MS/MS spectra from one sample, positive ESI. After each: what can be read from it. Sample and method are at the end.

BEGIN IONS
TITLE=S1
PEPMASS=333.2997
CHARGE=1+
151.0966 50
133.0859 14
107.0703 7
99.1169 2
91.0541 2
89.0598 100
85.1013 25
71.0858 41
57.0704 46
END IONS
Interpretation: [M+H]+ of C19H40O4; a weak lead is 2-[2-(2-tridecoxyethoxy)ethoxy]ethanol, CCCCCCCCCCCCCOCCOCCOCCO or something close to it. Likely class: Organooxygen compounds. Confidence 0.65. tR 334 s.
Peak assignments: 57.0704 = C4H9+; 71.0858 = C5H11+; 85.1013 = C6H13+; 107.0703 = C4H11O3+; 151.0966 = C6H15O4+
Candidates for C19H40O4 [M+H]+, with the chance of each: 2-[2-(2-tridecoxyethoxy)ethoxy]ethanol, CCCCCCCCCCCCCOCCOCCOCCO 65%; 2-[2-[2-(11-methyldodecoxy)ethoxy]ethoxy]ethanol, CC(C)CCCCCCCCCCOCCOCCOCCO 4%; something else 31%

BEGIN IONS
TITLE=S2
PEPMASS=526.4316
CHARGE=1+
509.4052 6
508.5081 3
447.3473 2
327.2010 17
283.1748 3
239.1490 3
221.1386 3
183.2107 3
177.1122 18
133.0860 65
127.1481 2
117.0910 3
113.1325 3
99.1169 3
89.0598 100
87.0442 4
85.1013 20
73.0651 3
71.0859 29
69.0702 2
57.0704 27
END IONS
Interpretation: [M+NH4]+ of C27H56O8; a weak lead is CCCCCCCCCCCCCOCCOCCOCCOCCOCCOCCOCCO or something close to it. Likely class: Organooxygen compounds. Confidence 0.69. tR 332 s.
Peak assignments: 57.0704 = C4H9+; 71.0859 = C5H11+; 85.1013 = C6H13+; 327.2010 = C14H31O8+; 509.4052 = C27H57O8+ loss of NH3
Candidates for C27H56O8 [M+NH4]+, with the chance of each: CCCCCCCCCCCCCOCCOCCOCCOCCOCCOCCOCCO 69%; CC(C)CCCCCCCCCCOCCOCCOCCOCCOCCOCCOCCO 4%; something else 27%

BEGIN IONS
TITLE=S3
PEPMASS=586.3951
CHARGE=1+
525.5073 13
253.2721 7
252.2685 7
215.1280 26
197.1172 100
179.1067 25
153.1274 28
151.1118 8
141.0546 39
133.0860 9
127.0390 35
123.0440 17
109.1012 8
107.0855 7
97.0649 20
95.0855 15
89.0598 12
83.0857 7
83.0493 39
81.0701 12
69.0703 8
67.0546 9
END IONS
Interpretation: C31H56NO9+; most likely C31H52O9 as [M+NH4]+. No structure assigned. Confidence 0.78. tR 339 s.
Peak assignments: 67.0546 = C5H7+; 69.0703 = C5H9+; 81.0701 = C6H9+; 83.0493 = C5H7O+; 83.0857 = C6H11+; 95.0855 = C7H11+; 97.0649 = C6H9O+; 107.0855 = C8H11+; 109.1012 = C8H13+; 123.0440 = C7H7O2+; 127.0390 = C6H7O3+; 141.0546 = C7H9O3+; 151.1118 = C10H15O+; 153.1274 = C10H17O+; 179.1067 = C11H15O2+; 197.1172 = C11H17O3+; 215.1280 = C11H19O4+; 252.2685 = C17H34N+

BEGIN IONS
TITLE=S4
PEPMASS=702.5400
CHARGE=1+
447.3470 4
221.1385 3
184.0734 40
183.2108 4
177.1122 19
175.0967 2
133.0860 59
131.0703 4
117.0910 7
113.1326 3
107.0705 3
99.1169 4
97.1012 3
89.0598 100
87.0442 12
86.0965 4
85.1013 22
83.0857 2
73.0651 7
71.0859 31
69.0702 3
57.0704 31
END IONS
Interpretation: Small ions: 89.0598 C4H9O2+, 87.0442 C4H7O2+, 85.1013 C6H13+, 73.0651 C4H9O+, 71.0859 C5H11+, 57.0704 C4H9+. Possible markers: 89.0598 (polyethylene glycol unit). tR 329 s.

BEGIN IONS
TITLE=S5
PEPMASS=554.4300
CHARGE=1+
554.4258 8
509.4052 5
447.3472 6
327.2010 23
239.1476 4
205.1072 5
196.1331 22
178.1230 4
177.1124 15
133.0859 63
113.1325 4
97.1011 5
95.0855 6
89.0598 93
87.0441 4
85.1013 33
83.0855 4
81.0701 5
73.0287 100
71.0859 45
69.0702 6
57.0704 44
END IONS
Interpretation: Small ions: 95.0855 C7H11+, 89.0598 C4H9O2+, 85.1013 C6H13+, 73.0287 C3H5O2+, 71.0859 C5H11+, 69.0702 C5H9+, 57.0704 C4H9+. Possible markers: 89.0598 (polyethylene glycol unit). tR 338 s.

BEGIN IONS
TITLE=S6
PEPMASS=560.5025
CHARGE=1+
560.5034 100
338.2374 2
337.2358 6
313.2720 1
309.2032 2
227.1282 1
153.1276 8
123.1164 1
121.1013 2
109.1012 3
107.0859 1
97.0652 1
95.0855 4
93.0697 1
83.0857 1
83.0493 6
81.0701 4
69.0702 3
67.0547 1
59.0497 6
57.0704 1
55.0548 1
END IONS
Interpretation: A weak lead: Cer 34:1;O2, C34H67NO3, [M+Na]+. This ion alone may not settle the call. Confidence 0.60. tR 338 s.
Peak assignments: 55.0548 = C4H7+; 57.0704 = C4H9+; 59.0497 = C3H7O+; 67.0547 = C5H7+; 69.0702 = C5H9+; 81.0701 = C6H9+; 83.0493 = C5H7O+; 83.0857 = C6H11+; 93.0697 = C7H9+; 95.0855 = C7H11+; 97.0652 = C6H9O+; 107.0859 = C8H11+; 109.1012 = C8H13+; 121.1013 = C9H13+; 123.1164 = C9H15+; 153.1276 = C10H17O+; 560.5034 = C34H67NNaO3+ (precursor)

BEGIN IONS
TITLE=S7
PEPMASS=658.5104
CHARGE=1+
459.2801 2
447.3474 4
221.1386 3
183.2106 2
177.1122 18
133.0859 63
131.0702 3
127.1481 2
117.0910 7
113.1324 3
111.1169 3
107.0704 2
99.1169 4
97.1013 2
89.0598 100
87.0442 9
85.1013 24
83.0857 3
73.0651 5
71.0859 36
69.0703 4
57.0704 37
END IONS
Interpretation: [M+NH4]+ of C33H68O11; a weak lead is C13-Alcohol-10-ethoxylate, CCCCCCCCCCCCCOCCOCCOCCOCCOCCOCCOCCOCCOCCOCCO or something close to it. Likely class: Organooxygen compounds. Confidence 0.53. tR 327 s.
Peak assignments: 57.0704 = C4H9+; 71.0859 = C5H11+; 73.0651 = C4H9O+; 85.1013 = C6H13+; 87.0442 = C4H7O2+; 89.0598 = C4H9O2+; 117.0910 = C6H13O2+; 133.0859 = C6H13O3+; 177.1122 = C8H17O4+
Candidates for C33H68O11 [M+NH4]+, with the chance of each: C13-Alcohol-10-ethoxylate, CCCCCCCCCCCCCOCCOCCOCCOCCOCCOCCOCCOCCOCCOCCO 38%; CC(C)CCCCCCCCCCOCCOCCOCCOCCOCCOCCOCCOCCOCCOCCO 4%; something else 58%

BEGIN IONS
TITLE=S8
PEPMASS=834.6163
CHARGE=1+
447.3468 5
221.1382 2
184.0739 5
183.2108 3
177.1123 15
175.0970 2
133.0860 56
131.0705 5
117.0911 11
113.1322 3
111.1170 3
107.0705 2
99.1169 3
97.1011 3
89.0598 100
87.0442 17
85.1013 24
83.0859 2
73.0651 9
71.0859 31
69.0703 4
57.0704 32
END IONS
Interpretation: C41H88NO15+; most likely C41H84O15 as [M+NH4]+. No structure assigned. Confidence 0.83. tR 327 s.
Peak assignments: 57.0704 = C4H9+; 71.0859 = C5H11+; 73.0651 = C4H9O+; 85.1013 = C6H13+; 87.0442 = C4H7O2+; 89.0598 = C4H9O2+; 117.0911 = C6H13O2+; 131.0705 = C6H11O3+; 133.0860 = C6H13O3+; 177.1123 = C8H17O4+; 447.3468 = C28H47O4+
Candidates for C41H84O15 [M+NH4]+, with the chance of each: CCCCCCCCCCCCCOCCOCCOCCOCCOCCOCCOCCOCCOCCOCCOCCOCCOCCOCCO 28%; CC(C)CCCCCCCCCCOCCOCCOCCOCCOCCOCCOCCOCCOCCOCCOCCOCCOCCOCCO 6%; something else 66%

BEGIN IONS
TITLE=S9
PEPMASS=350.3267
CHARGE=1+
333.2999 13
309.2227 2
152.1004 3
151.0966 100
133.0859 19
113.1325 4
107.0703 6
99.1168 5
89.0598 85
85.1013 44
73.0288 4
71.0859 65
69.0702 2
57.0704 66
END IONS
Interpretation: [M+NH4]+ of C19H40O4; a weak lead is 2-[2-(2-tridecoxyethoxy)ethoxy]ethanol, CCCCCCCCCCCCCOCCOCCOCCO or something close to it. Likely class: Organooxygen compounds. Confidence 0.59. tR 330 s.
Peak assignments: 57.0704 = C4H9+; 71.0859 = C5H11+; 85.1013 = C6H13+; 99.1168 = C7H15+; 107.0703 = C4H11O3+; 151.0966 = C6H15O4+; 333.2999 = C19H41O4+ loss of NH3
Candidates for C19H40O4 [M+NH4]+, with the chance of each: 2-[2-(2-tridecoxyethoxy)ethoxy]ethanol, CCCCCCCCCCCCCOCCOCCOCCO 59%; 2-[2-[2-(11-methyldodecoxy)ethoxy]ethoxy]ethanol, CC(C)CCCCCCCCCCOCCOCCOCCO 7%; something else 34%

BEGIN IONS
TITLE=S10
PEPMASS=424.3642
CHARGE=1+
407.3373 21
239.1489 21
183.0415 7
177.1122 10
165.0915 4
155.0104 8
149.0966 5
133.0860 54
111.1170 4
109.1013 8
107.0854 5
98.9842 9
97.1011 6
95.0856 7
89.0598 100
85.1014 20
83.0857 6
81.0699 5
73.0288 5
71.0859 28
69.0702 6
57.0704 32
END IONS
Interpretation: [M+NH4]+ of C22H46O6; a weak lead is Laureth-5, CCCCCCCCCCCCOCCOCCOCCOCCOCCO or something close to it. Likely class: Organooxygen compounds. Confidence 0.67. tR 331 s.
Peak assignments: 57.0704 = C4H9+; 69.0702 = C5H9+; 71.0859 = C5H11+; 73.0288 = C3H5O2+; 81.0699 = C6H9+; 83.0857 = C6H11+; 85.1014 = C6H13+; 95.0856 = C7H11+; 97.1011 = C7H13+; 107.0854 = C8H11+; 109.1013 = C8H13+; 111.1170 = C8H15+; 149.0966 = C10H13O+; 165.0915 = C10H13O2+; 239.1489 = C10H23O6+; 407.3373 = C22H47O6+ loss of NH3
Candidates for C22H46O6 [M+NH4]+, with the chance of each: Laureth-5, CCCCCCCCCCCCOCCOCCOCCOCCOCCO 67%; CCCCCC(C)CCCCCOCCOCCOCCOCCOCCO 7%; CCCCCCCCC(C)CCOCCOCCOCCOCCOCCO 6%; CCCCCCC(C)CCCCOCCOCCOCCOCCOCCO 3%; something else 17%

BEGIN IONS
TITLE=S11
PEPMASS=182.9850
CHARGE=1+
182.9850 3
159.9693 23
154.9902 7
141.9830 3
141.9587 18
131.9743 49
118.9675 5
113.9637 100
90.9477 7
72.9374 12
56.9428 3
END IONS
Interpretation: Likely inorganic or metal-containing ion. Confidence 0.80. tR 335 s.

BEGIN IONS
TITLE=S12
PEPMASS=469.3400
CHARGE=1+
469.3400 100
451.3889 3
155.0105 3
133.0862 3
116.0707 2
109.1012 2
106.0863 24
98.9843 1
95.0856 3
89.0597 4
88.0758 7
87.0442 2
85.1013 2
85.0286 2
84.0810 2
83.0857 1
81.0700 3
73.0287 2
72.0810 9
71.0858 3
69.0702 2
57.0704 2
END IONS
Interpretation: Small ions: 133.0862 C6H13O3+, 116.0707 C5H10NO2+, 109.1012 C8H13+, 106.0863 C4H12NO2+, 95.0856 C7H11+, 89.0597 C4H9O2+, 88.0758 C4H10NO+, 87.0442 C4H7O2+, 85.1013 C6H13+, 85.0286 C4H5O2+, 84.0810 C5H10N+, 81.0700 C6H9+, 73.0287 C3H5O2+, 72.0810 C4H10N+, 71.0858 C5H11+, 69.0702 C5H9+, 57.0704 C4H9+. Possible markers: 89.0597 (polyethylene glycol unit). tR 334 s.

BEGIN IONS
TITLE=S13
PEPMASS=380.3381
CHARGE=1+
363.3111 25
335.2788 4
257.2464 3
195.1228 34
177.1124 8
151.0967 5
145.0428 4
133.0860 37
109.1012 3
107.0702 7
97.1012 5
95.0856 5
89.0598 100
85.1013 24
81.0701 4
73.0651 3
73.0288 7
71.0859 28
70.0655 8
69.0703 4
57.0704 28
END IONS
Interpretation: Likely 3,6,9,12-Tetraoxatetracosan-1-ol, CCCCCCCCCCCCOCCOCCOCCOCCO or a close isomer (C20H42O5, [M+NH4]+). Likely class: Organooxygen compounds. Confidence 0.79. tR 331 s.
Peak assignments: 57.0704 = C4H9+; 69.0703 = C5H9+; 71.0859 = C5H11+; 73.0288 = C3H5O2+; 81.0701 = C6H9+; 85.1013 = C6H13+; 95.0856 = C7H11+; 97.1012 = C7H13+; 107.0702 = C4H11O3+; 151.0967 = C6H15O4+; 195.1228 = C8H19O5+; 363.3111 = C20H43O5+ loss of NH3
Candidates for C20H42O5 [M+NH4]+, with the chance of each: 3,6,9,12-Tetraoxatetracosan-1-ol, CCCCCCCCCCCCOCCOCCOCCOCCO 79%; 2-[2-[2-[2-(5-methylundecoxy)ethoxy]ethoxy]ethoxy]ethanol, CCCCCCC(C)CCCCOCCOCCOCCOCCO 5%; something else 16%

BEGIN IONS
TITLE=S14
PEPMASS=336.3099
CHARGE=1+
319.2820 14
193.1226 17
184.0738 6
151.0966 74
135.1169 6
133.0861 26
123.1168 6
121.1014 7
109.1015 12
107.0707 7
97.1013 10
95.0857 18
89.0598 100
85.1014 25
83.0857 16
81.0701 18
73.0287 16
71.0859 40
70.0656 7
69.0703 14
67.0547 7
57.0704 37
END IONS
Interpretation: Likely Triethylene Glycol Monododecyl Ether, CCCCCCCCCCCCOCCOCCOCCO or a close isomer (C18H38O4, [M+NH4]+). Likely class: Organooxygen compounds. Confidence 0.76. tR 332 s.
Peak assignments: 57.0704 = C4H9+; 67.0547 = C5H7+; 69.0703 = C5H9+; 71.0859 = C5H11+; 73.0287 = C3H5O2+; 81.0701 = C6H9+; 83.0857 = C6H11+; 85.1014 = C6H13+; 95.0857 = C7H11+; 97.1013 = C7H13+; 107.0707 = C4H11O3+; 109.1015 = C8H13+; 121.1014 = C9H13+; 123.1168 = C9H15+; 135.1169 = C10H15+; 151.0966 = C6H15O4+
Candidates for C18H38O4 [M+NH4]+, with the chance of each: Triethylene Glycol Monododecyl Ether, CCCCCCCCCCCCOCCOCCOCCO 76%; 2-[2-[2-(10-methylundecoxy)ethoxy]ethoxy]ethanol, CC(C)CCCCCCCCCOCCOCCOCCO 3%; something else 21%

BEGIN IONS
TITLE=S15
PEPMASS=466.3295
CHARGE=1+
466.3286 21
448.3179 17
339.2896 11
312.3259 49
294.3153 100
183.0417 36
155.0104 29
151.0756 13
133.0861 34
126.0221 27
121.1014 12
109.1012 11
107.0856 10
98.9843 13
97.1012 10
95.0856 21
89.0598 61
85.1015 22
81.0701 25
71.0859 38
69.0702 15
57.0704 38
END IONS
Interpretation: C23H49NO6P+; most likely C23H48NO6P as [M+H]+. No structure assigned. Confidence 0.76. tR 328 s.
Peak assignments: 57.0704 = C4H9+; 69.0702 = C5H9+; 71.0859 = C5H11+; 81.0701 = C6H9+; 85.1015 = C6H13+; 95.0856 = C7H11+; 97.1012 = C7H13+; 98.9843 = H4O4P+; 107.0856 = C8H11+; 109.1012 = C8H13+; 121.1014 = C9H13+; 151.0756 = C9H11O2+; 155.0104 = C3H8O5P+; 183.0417 = C5H12O5P+; 294.3153 = C20H40N+; 312.3259 = C20H42NO+; 339.2896 = C21H39O3+; 448.3179 = C23H47NO5P+ loss of H2O; 466.3286 = C23H49NO6P+ (precursor)

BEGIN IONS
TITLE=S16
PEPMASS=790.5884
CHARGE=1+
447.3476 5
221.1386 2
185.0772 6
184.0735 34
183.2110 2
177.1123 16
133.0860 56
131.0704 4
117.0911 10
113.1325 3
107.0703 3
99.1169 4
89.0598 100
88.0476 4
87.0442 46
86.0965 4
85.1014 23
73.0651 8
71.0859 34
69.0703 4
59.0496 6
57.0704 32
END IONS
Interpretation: Small ions: 89.0598 C4H9O2+, 87.0442 C4H7O2+, 85.1014 C6H13+, 73.0651 C4H9O+, 71.0859 C5H11+, 59.0496 C3H7O+, 57.0704 C4H9+. Possible markers: 89.0598 (polyethylene glycol unit). tR 328 s.

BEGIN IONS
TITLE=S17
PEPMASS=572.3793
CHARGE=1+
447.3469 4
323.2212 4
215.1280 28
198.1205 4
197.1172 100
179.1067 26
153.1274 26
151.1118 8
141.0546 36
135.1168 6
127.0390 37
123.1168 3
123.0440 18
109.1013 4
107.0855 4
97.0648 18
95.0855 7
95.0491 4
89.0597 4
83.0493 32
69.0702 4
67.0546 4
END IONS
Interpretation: C30H54NO9+; most likely C30H50O9 as [M+NH4]+. No structure assigned. Confidence 0.83. tR 336 s.
Peak assignments: 67.0546 = C5H7+; 69.0702 = C5H9+; 83.0493 = C5H7O+; 89.0597 = C4H9O2+; 95.0491 = C6H7O+; 95.0855 = C7H11+; 97.0648 = C6H9O+; 107.0855 = C8H11+; 109.1013 = C8H13+; 123.0440 = C7H7O2+; 127.0390 = C6H7O3+; 135.1168 = C10H15+; 141.0546 = C7H9O3+; 151.1118 = C10H15O+; 153.1274 = C10H17O+; 179.1067 = C11H15O2+; 197.1172 = C11H17O3+; 215.1280 = C11H19O4+

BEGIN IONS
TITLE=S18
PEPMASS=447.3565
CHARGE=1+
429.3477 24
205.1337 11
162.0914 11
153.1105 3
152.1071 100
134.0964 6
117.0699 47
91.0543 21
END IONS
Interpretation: Ranked ion formulas (unconfirmed): C27H47N2O3+ (88% of fragment height). The first would be C27H46N2O3 as [M+H]+. Under C27H47N2O3+: peaks explained: 429.3477 C27H45N2O2+, 205.1337 C12H17N2O+, 162.0914 C10H12NO+, 152.1071 C9H14NO+, 134.0964 C9H12N+, 117.0699 C9H9+, 91.0543 C7H7+. Mass differences fit H2O to 429.3477. tR 332 s.

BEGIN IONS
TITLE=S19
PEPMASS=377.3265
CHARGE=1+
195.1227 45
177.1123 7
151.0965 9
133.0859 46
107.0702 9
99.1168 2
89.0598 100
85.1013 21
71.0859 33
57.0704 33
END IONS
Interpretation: [M+H]+ of C21H44O5; a weak lead is 2-[2-[2-(2-tridecoxyethoxy)ethoxy]ethoxy]ethanol, CCCCCCCCCCCCCOCCOCCOCCOCCO or something close to it. Likely class: Organooxygen compounds. Confidence 0.58. tR 334 s.
Peak assignments: 57.0704 = C4H9+; 71.0859 = C5H11+; 85.1013 = C6H13+; 107.0702 = C4H11O3+; 151.0965 = C6H15O4+; 195.1227 = C8H19O5+
Candidates for C21H44O5 [M+H]+, with the chance of each: 2-[2-[2-(2-tridecoxyethoxy)ethoxy]ethoxy]ethanol, CCCCCCCCCCCCCOCCOCCOCCOCCO 58%; something else 42%

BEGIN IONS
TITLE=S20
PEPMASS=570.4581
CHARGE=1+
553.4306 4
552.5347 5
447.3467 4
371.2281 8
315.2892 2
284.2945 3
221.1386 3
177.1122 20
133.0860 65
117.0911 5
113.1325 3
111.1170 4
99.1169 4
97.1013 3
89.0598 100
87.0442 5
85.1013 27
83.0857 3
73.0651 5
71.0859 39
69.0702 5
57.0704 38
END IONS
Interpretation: [M+NH4]+ of C29H60O9; a weak lead is CCCCCCCCCCCCCOCCOCCOCCOCCOCCOCCOCCOCCO or something close to it. Likely class: Organooxygen compounds. Confidence 0.52. tR 328 s.
Peak assignments: 57.0704 = C4H9+; 69.0702 = C5H9+; 71.0859 = C5H11+; 73.0651 = C4H9O+; 85.1013 = C6H13+; 87.0442 = C4H7O2+; 89.0598 = C4H9O2+; 99.1169 = C7H15+; 117.0911 = C6H13O2+; 133.0860 = C6H13O3+; 177.1122 = C8H17O4+; 371.2281 = C16H35O9+; 553.4306 = C29H61O9+ loss of NH3
Candidates for C29H60O9 [M+NH4]+, with the chance of each: CCCCCCCCCCCCCOCCOCCOCCOCCOCCOCCOCCOCCO 41%; CC(C)CCCCCCCCCCOCCOCCOCCOCCOCCOCCOCCOCCO 10%; something else 49%

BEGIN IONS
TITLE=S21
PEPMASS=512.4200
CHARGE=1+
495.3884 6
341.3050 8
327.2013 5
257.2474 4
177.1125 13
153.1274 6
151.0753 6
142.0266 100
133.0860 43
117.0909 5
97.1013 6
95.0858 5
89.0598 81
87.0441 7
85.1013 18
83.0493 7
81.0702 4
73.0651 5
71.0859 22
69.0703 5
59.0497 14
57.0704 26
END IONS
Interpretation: Small ions: 97.1013 C7H13+, 95.0858 C7H11+, 89.0598 C4H9O2+, 87.0441 C4H7O2+, 85.1013 C6H13+, 83.0493 C5H7O+, 73.0651 C4H9O+, 71.0859 C5H11+, 59.0497 C3H7O+, 57.0704 C4H9+. Possible markers: 89.0598 (polyethylene glycol unit). tR 329 s.

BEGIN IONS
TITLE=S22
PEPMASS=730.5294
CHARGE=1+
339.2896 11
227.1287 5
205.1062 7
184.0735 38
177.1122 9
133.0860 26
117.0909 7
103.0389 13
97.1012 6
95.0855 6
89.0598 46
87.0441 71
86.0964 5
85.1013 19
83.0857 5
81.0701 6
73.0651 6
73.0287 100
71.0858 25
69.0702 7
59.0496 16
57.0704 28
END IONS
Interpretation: Ranked ion formulas (unconfirmed): C40H76NO8S+ (100% of fragment height). The first would be C40H75NO8S as [M+H]+. Under C40H76NO8S+: main product ions: 339.2896 C21H39O3+, 227.1287 C12H19O4+, 205.1062 C9H17O5+, 117.0909 C6H13O2+, 103.0389 C4H7O3+, 97.1012 C7H13+, 95.0855 C7H11+, 87.0441 C4H7O2+, 86.0964 C5H12N+, 85.1013 C6H13+, 83.0857 C6H11+, 81.0701 C6H9+, 73.0651 C4H9O+, 73.0287 C3H5O2+, 71.0858 C5H11+, 69.0702 C5H9+, 59.0496 C3H7O+, 57.0704 C4H9+. tR 338 s.

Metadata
Organism: Homo sapiens
Instrument: Q Exactive
Preparation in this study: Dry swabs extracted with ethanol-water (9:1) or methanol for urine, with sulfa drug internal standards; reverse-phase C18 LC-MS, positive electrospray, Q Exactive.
Sample metadata: material: feces; clinical group: healthy; extract: ethanol-water (9:1); method: C18 positive ESI, Q Exactive
Project: Amerindians UrbanizationGradient
Repository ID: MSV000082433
